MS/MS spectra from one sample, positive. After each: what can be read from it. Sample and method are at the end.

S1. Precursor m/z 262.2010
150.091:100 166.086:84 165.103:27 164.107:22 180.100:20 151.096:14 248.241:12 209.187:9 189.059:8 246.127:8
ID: No annotation. Retention 4.5 min.

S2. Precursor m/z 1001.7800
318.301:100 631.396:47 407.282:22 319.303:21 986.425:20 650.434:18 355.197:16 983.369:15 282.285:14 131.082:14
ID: Low-mass fragments fit 131.082 C5H11N2O2+. Retention 5.0 min.

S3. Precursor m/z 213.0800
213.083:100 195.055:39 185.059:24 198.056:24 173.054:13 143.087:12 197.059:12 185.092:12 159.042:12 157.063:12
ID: Unknown. Retention 4.7 min.

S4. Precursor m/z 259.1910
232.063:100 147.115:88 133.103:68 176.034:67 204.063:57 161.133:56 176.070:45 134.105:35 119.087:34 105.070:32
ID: Best ion formula, uncertain: C14H27O4+. This scan alone may not settle the call. Retention 5.1 min.

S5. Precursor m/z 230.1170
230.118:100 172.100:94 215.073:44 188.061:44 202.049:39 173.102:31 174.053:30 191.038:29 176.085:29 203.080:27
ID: Neutral losses: 3 H2O to 176.085, C4H8 to 174.053. Retention 4.7 min.

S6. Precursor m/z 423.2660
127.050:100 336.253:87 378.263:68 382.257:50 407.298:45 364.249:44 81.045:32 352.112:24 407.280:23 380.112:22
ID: Low-mass fragments fit 127.050 C5H7N2O2+, 81.045 C4H5N2+. Retention 4.3 min.

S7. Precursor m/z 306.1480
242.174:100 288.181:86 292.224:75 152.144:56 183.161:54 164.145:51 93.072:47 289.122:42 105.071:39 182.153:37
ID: Neutral losses: NH3 to 289.122. Low-mass fragments fit 152.144 C10H18N+. Retention 4.1 min.

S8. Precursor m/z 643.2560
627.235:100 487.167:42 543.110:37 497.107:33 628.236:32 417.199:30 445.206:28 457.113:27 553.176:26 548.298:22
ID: Best ion formula, uncertain: C38H35N4O6+. Retention 4.3 min.

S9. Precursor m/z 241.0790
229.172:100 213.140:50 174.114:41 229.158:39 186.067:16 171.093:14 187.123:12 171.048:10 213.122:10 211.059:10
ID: Unknown. Retention 4.7 min.

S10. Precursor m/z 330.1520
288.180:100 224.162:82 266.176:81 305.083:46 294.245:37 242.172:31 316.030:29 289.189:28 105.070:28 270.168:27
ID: Low-mass fragments fit 105.070 C8H9+. Retention 4.4 min.

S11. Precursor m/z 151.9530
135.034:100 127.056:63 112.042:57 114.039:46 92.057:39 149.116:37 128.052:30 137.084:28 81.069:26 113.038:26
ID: No annotation. Retention 4.1 min.

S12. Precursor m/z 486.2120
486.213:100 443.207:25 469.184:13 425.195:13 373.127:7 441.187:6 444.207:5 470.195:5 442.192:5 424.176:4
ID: Neutral losses: NH3 to 469.184, HNCO to 443.207. Tentative formulas, best first: C30H32NO3S+, score 0.26. Retention 5.1 min.

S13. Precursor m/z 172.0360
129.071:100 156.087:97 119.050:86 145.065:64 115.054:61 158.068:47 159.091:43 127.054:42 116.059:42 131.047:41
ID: Unknown. Retention 4.7 min.

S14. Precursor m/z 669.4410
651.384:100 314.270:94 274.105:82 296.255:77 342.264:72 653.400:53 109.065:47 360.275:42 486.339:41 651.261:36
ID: Low-mass fragments fit 109.065 C7H9O+. Retention 4.6 min.

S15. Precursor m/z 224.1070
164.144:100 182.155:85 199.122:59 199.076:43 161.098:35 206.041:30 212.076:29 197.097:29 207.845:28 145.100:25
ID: Neutral losses: HCN to 197.097. Retention 4.1 min.

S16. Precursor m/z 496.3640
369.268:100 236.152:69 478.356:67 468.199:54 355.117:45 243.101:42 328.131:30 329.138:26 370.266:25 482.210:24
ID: Best ion formula, uncertain: C28H50NO6+. This scan alone may not settle the call. Retention 5.0 min.

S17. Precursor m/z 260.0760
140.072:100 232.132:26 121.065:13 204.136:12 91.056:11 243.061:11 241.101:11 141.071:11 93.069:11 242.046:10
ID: Low-mass fragments fit 141.071 C11H9+, 140.072 C7H10NO2+, 121.065 C8H9O+. Retention 4.3 min.

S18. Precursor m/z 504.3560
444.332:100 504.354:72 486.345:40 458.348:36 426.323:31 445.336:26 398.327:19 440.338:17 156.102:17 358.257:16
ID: Neutral losses: H2O to 486.345, CH2O2 + H2O to 440.338. Retention 5.0 min.

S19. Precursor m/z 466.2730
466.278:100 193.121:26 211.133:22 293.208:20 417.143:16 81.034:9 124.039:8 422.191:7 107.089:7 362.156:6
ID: Low-mass fragments fit 81.034 C5H5O+. Retention 4.5 min.

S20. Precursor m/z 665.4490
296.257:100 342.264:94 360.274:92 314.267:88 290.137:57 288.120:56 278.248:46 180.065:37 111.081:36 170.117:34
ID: Low-mass fragments fit 111.081 C7H11O+. Retention 4.7 min.

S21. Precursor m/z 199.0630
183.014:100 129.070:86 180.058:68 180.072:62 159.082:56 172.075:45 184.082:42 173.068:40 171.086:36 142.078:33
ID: Low-mass fragments fit 129.070 C10H9+. Retention 4.2 min.

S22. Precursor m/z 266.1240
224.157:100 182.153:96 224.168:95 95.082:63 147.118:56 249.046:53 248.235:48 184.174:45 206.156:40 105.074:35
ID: No confident match or formula. Retention 4.1 min.

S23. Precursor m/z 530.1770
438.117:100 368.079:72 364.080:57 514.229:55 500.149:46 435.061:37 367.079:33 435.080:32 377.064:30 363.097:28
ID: Tentative formulas, best first: C23H27F3N3O8+, score 0.14. Retention 4.4 min.

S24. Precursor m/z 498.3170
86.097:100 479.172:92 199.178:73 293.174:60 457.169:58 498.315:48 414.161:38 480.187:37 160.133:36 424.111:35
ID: Low-mass fragments fit 160.133 C8H18NO2+, 86.097 C5H12N+. Possible markers: 86.097 (leucine or isoleucine immonium). Retention 4.3 min.

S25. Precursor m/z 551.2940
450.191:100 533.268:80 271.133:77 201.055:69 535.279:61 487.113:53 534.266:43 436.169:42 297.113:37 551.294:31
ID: Neutral losses: NH3 to 534.266. Retention 5.2 min.

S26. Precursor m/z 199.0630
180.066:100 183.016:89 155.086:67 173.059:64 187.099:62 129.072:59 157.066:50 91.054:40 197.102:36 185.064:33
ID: No confident match or formula. Retention 4.2 min.

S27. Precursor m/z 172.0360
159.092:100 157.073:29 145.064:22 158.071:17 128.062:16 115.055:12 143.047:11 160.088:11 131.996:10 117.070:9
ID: Not annotated. Retention 4.7 min.

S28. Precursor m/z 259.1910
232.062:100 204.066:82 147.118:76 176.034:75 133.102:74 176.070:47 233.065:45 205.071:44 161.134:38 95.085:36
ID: Best ion formula, uncertain: C14H27O4+. This scan alone may not settle the call. Retention 5.1 min.

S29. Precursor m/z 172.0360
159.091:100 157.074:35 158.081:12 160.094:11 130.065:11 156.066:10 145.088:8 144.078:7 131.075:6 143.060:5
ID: Unassigned. Retention 4.7 min.

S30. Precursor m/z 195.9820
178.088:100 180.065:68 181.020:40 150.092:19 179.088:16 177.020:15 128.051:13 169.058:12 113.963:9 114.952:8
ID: Unknown. Retention 4.1 min.

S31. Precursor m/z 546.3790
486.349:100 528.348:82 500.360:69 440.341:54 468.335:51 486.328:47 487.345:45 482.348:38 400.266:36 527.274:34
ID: No confident match or formula. Retention 5.1 min.

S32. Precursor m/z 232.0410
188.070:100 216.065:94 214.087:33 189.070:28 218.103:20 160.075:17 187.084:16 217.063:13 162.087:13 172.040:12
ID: Reads as calcium adduct ion (CaC8H15NO2Cl+). Retention 4.5 min.

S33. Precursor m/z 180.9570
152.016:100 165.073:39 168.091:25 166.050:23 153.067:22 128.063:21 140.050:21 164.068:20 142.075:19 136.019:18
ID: No confident match or formula. Retention 4.1 min.

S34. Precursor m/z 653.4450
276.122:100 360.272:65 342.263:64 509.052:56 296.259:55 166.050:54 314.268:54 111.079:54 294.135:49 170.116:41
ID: Not annotated. Retention 4.6 min.

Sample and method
Sample origin: Lecanicillium psalliotae
Mass spectrometer: Xevo TQ MS
Study design: Pure cultures of the hyperparasitic fungus Lecanicillium psalliotae were grown on different solid substrates (oats, brown rice, white rice, coffee) to compare their metabolite profiles. Runs include blanks and a pooled QC.
This injection: strain: H35; medium: brown rice
Data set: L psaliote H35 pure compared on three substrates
Tags: Hyperparasite fungi
Repository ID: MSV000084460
